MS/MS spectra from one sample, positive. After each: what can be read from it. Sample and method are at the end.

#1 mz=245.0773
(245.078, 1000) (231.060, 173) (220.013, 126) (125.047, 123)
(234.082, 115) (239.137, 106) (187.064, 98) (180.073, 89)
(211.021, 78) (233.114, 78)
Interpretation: The ion is C12H14NaO4+. This ion alone may not settle the call. tR 308 s.

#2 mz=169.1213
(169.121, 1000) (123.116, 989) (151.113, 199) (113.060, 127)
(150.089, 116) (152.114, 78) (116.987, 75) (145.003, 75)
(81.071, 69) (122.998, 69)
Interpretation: Likely formula C10H16O2 ([M+H]+, ion C10H17O2+). This scan alone may not settle the call. (p = 0.93). tR 319 s.
Candidates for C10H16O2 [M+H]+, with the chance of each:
  Geranic acid, CC(C)=CCCC(C)=CC(=O)O (35%)
  CC1COC(=O)C2C(C)CCC12 (10%)
  Chrysanthemic acid, CC(C)=CC1C(C(=O)O)C1(C)C (7%)
  2-tert-butyl-4-methyl-2,3-dihydropyran-6-one, CC1=CC(=O)OC(C(C)(C)C)C1 (3%)
  6,6-dimethyl-3-propan-2-ylideneoxan-2-one, CC(C)=C1CCC(C)(C)OC1=O (3%)
  something else (42%)
Assigned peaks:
  81.071 C6H9+
  113.060 C6H9O2+
  123.116 C9H15+
  169.121 C10H17O2+ precursor

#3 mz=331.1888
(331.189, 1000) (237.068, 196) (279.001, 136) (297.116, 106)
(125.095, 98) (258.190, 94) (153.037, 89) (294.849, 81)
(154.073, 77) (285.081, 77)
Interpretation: Best ion formula, uncertain: C18H28NaO4+. This ion alone may not settle the call. tR 325 s.

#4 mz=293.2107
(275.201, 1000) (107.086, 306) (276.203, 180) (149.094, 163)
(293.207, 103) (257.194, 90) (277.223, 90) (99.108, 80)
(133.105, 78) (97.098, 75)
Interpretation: Likely formula C18H28O3 ([M+H]+, ion C18H29O3+). (p = 0.86). tR 351 s.
Assigned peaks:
  107.086 C8H11+
  149.094 C10H13O+
  275.201 C18H27O2+
  293.207 C18H29O3+ precursor

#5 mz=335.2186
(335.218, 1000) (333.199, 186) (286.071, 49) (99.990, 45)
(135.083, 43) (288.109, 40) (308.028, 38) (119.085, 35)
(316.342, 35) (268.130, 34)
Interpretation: Best ion formula, uncertain: C18H32NaO4+. This scan alone may not settle the call. tR 374 s.

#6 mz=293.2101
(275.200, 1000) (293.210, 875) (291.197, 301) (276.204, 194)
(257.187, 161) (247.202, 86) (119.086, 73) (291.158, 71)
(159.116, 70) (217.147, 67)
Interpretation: Likely formula C18H28O3 ([M+H]+, ion C18H29O3+). (p = 0.78). tR 390 s.
Assigned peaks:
  119.086 C9H11+
  159.116 C12H15+
  257.187 C18H25O+
  275.200 C18H27O2+
  293.210 C18H29O3+ precursor

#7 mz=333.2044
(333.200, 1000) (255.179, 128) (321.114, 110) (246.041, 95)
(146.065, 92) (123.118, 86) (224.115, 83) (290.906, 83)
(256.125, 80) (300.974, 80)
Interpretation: Best ion formula, uncertain: C18H30NaO4+. This ion alone may not settle the call. tR 421 s.

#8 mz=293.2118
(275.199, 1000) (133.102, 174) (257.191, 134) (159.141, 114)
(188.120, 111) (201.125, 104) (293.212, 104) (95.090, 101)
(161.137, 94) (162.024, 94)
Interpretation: Likely formula C18H28O3 ([M+H]+, ion C18H29O3+). (p = 0.80). tR 425 s.
Assigned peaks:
  133.102 C10H13+
  257.191 C18H25O+
  275.199 C18H27O2+
  293.212 C18H29O3+ precursor

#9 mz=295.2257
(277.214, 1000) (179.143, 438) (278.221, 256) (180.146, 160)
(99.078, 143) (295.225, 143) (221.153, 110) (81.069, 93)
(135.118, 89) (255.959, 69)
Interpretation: Likely formula C18H30O3 ([M+H]+, ion C18H31O3+). (p = 0.90). tR 452 s.
Assigned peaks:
  81.069 C6H9+
  179.143 C12H19O+
  221.153 C14H21O2+
  277.214 C18H29O2+
  295.225 C18H31O3+ precursor

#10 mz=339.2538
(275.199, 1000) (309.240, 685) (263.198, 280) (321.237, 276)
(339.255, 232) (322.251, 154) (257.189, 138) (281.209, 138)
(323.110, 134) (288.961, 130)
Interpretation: Best ion formula, uncertain: C20H35O4+. (p = 0.86). tR 466 s.
Assigned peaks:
  257.189 C18H25O+
  263.198 C17H27O2+
  275.199 C18H27O2+
  281.209 C17H29O3+
  309.240 C19H33O3+
  339.255 C20H35O4+ precursor

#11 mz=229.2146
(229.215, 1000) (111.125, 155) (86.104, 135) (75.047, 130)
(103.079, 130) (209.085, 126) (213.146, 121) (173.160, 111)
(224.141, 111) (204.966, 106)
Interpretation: Best ion formula, uncertain: C14H29O2+. This scan alone may not settle the call. Some main peaks are unassigned, so the spectrum may be mixed. tR 542 s.

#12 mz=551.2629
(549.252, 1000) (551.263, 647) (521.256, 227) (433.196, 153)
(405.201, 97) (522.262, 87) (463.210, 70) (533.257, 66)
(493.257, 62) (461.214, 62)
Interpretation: Tentative formulas, best first: C33H35N4O4+ (97% of fragment height). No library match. tR 549 s.

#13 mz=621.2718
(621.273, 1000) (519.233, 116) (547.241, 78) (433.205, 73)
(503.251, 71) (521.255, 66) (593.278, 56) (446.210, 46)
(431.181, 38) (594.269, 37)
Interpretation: Mass differences fit CO to 593.278. No formula scored well. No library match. tR 558 s.

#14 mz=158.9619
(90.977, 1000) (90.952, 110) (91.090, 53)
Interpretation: Likely inorganic or metal-containing ion. (p = 0.80). tR 873 s.

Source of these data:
Sample origin: Citrus sinensis
Instrument: maXis 4G
Sample: extract: ethanol (100%); material: leaf
Project: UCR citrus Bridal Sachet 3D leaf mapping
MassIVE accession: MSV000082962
